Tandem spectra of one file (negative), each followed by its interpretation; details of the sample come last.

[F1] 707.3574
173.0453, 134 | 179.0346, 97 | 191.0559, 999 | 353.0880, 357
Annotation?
Unknown. The spectrum may be mixed. Elutes at 189 s. CE 30.

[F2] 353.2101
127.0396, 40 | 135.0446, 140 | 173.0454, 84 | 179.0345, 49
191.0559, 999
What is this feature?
Ranked ion formulas (unconfirmed): C16H34O6P- 0.85. If right, neutral C16H35O6P, [M-H]-. The spectrum may be mixed. Elutes at 196 s. CE 30.

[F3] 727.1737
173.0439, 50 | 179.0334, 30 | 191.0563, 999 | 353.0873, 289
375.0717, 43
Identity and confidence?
Ion formula probably C31H35O20-. This ion alone may not settle the call. (p = 0.63). Elutes at 197 s. CE 30.

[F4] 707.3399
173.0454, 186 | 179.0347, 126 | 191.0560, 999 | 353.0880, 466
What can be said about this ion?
Ranked ion formulas (unconfirmed): C35H51N2O13- 0.21. The spectrum may be mixed. Elutes at 199 s. CE 30.

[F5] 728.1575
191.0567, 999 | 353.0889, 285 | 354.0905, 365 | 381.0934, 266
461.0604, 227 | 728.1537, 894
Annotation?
No annotation. Elutes at 199 s. CE 30.

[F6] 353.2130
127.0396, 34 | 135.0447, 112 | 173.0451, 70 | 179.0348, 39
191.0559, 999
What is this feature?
Ion formula probably C23H29O3-. This ion alone may not settle the call. Some main peaks are unassigned, so the spectrum may be mixed. The spectrum may be mixed. Elutes at 200 s. CE 30.

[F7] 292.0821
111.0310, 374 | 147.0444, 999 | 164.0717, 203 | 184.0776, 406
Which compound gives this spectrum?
C14H14NO6-; most likely C14H15NO6 as [M-H]-. No structure assigned. Class: Carboxylic acids and derivatives. (p = 0.73). Elutes at 206 s. CE 30.
Candidates for C14H15NO6 [M-H]-, with the chance of each: O=C(CCC(=O)C(=O)O)NC(Cc1ccccc1)C(=O)O (in silico): 0.09; O=C(O)CCC(=O)C(=O)NC(Cc1ccccc1)C(=O)O (in silico): 0.07; something else: 0.84

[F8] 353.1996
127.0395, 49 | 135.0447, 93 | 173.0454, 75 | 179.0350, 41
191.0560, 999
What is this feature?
Ranked ion formulas (unconfirmed): C16H33O6S- 0.11. The spectrum may be mixed. Elutes at 207 s. CE 30.

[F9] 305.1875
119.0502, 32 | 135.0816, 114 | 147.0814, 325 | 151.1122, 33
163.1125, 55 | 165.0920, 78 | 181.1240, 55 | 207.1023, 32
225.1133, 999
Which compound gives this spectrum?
By mass alone: 163.1125 C11H15O-, 135.0816 C9H11O-. The spectrum may be mixed. Elutes at 209 s. CE 30.

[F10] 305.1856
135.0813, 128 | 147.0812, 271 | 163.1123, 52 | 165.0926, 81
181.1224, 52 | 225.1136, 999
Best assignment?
By mass alone: 165.0926 C10H13O2-, 135.0813 C9H11O-. The spectrum may be mixed. Elutes at 210 s. CE 30.

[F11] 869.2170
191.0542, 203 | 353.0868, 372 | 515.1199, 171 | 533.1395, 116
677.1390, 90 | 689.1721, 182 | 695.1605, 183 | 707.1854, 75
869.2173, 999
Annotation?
C41H41O21-; most likely C41H42O21 as [M-H]-. No structure assigned. (p = 0.79). Elutes at 213 s. CE 30.

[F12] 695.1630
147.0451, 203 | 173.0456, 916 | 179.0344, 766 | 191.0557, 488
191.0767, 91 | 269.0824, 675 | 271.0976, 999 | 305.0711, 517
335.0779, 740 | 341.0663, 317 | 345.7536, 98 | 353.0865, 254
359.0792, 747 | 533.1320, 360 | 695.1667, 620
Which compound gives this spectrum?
Ranked ion formulas (unconfirmed): C22H35N2O23- 0.14. Elutes at 215 s. CE 30.

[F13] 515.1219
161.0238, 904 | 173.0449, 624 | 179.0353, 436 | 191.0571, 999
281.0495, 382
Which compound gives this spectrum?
The ion is C25H23O12-. (p = 1.00). Elutes at 217 s. CE 30.

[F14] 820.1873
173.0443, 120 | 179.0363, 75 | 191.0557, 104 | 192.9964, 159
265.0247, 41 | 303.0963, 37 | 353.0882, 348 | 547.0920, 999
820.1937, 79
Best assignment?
Ion formula probably C35H38N3O18S-. (p = 0.61). Elutes at 220 s. CE 30.

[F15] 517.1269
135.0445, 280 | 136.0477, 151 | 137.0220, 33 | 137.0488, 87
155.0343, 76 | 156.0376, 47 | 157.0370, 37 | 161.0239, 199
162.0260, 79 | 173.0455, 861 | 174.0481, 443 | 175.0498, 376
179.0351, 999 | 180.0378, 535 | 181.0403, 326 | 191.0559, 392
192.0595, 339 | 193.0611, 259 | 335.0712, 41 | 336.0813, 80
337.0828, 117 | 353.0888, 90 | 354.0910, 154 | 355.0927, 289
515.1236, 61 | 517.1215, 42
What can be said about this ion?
Likely Isochlorogenic acid A, O=C(C=Cc1ccc(O)c(O)c1)OC1CC(O)(C(=O)O)CC(OC(=O)C=Cc2ccc(O)c(O)c2)C1O or a close isomer (C25H24O12, [M-H]-). The selected precursor is its M+2 isotope peak. (p = 0.84). Elutes at 226 s. CE 30.

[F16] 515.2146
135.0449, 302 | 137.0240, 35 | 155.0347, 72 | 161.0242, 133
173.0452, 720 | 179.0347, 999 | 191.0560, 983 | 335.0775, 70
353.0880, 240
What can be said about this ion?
Ranked ion formulas (unconfirmed): C24H35O12- 0.93. If right, neutral C24H36O12, [M-H]-. The spectrum may be mixed. Elutes at 227 s. CE 30.

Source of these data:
Source: Ipomoea batatas
Instrument: Shimadzu LCMS-9030
Study design: Leaf metabolite profiles of four sweet potato cultivars grown in a randomized block trial in South Africa were compared by untargeted LC-MS. The aim was to find biochemical differences between cultivars.
Run details: strain: Blesbok; material: leaves; method: reversed-phase C18, negative mode, Shimadzu LCMS-9030 qTOF; extract: 80% methanol; chromatography: Reversed phase; Shim pack Velox C18 (100 x 2.1 mm, 2.7 um)
Data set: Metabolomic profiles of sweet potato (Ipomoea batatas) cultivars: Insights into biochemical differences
